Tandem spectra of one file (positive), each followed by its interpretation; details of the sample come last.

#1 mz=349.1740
strong (>30%): 120.0791 154.1223 [C9H16NO+] 347.1983 166.0860 [C9H12NO2+] 349.1725 [C18H25N2O5+ precursor] 112.1122 [C7H14N+]
medium (5-30%): 305.1817 234.1483 [C14H20NO2+] 155.1270 235.1565 [C14H21NO2+•] 156.0980 230.1163 [C14H16NO2+] 136.1117 [C9H14N+] 95.0853 [C7H11+]
C18H25N2O5+; most likely C18H24N2O5 as [M+H]+. No structure assigned. Class: Carboxylic acids and derivatives. This scan alone may not settle the call. Estimated probability 0.86. RT 3.1 min.

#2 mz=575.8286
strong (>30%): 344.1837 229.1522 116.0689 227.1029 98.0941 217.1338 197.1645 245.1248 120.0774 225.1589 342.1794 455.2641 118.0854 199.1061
Low-mass fragments fit 118.0854 C5H12NO2+. No confident formula. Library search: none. RT 3.1 min.

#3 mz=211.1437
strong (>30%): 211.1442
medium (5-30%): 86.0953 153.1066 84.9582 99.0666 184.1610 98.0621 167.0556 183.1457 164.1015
C11H19N2O2+; most likely C11H18N2O2 as [M+H]+. No structure assigned. RT 3.1 min.

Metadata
Mass spectrometer: maXis
Study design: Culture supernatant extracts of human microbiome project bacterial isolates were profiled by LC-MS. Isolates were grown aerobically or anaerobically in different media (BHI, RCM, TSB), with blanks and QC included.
Run type: blank
Method: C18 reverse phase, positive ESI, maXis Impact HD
Title: HMP cultures full set
Repository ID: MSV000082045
